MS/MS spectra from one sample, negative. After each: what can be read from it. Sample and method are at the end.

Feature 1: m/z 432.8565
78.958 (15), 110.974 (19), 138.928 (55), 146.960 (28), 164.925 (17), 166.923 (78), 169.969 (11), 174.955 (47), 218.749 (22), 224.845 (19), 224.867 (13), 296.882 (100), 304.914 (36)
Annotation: Reads as inorganic or metal-containing ion. Estimated probability 0.80. RT = 12.0 min Energy setting: 40.

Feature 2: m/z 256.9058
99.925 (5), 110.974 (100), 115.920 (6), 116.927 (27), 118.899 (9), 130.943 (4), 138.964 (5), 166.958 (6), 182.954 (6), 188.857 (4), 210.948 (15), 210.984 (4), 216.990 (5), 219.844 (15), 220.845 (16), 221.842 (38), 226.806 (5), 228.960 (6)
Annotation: Reads as inorganic or metal-containing ion. Estimated probability 0.80. The spectrum may be mixed. RT = 12.0 min Energy setting: 40.

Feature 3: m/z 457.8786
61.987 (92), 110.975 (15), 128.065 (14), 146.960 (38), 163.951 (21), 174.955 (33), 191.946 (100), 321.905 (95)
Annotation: Reads as inorganic or metal-containing ion. Estimated probability 0.80. RT = 12.0 min Energy setting: 40.

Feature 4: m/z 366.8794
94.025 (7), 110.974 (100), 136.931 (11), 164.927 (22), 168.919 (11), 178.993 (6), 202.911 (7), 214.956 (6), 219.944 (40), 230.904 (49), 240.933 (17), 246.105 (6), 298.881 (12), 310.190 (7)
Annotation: Reads as inorganic or metal-containing ion. Estimated probability 0.80. RT = 12.0 min Energy setting: 40.

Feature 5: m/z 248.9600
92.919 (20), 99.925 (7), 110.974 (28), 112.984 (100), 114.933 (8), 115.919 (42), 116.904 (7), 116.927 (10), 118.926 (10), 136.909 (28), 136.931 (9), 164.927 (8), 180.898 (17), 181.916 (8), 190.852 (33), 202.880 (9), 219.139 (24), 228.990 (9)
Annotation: Reads as inorganic or metal-containing ion. Estimated probability 0.65. RT = 12.0 min Energy setting: 40.

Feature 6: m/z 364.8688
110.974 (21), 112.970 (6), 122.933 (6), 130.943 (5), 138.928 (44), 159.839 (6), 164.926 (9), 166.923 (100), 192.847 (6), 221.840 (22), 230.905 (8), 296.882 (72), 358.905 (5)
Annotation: Reads as inorganic or metal-containing ion. Estimated probability 0.80. RT = 12.0 min Energy setting: 40.

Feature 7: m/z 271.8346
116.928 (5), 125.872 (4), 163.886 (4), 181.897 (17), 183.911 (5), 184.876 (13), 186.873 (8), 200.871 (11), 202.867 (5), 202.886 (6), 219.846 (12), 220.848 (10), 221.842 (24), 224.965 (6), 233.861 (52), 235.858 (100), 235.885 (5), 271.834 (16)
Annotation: Reads as inorganic or metal-containing ion. Estimated probability 0.80. RT = 12.0 min Energy setting: 40.

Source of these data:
Organism: Edwardsiella tarda
MS platform: Agilent 6470A
Preparation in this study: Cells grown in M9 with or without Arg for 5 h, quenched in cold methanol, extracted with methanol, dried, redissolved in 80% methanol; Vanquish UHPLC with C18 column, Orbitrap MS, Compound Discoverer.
Treatment: exogenous L-arginine
Strain: ATCC 15947
Medium: M9 minimal medium
Material: Bacterial cells
Time: 5 h
Study: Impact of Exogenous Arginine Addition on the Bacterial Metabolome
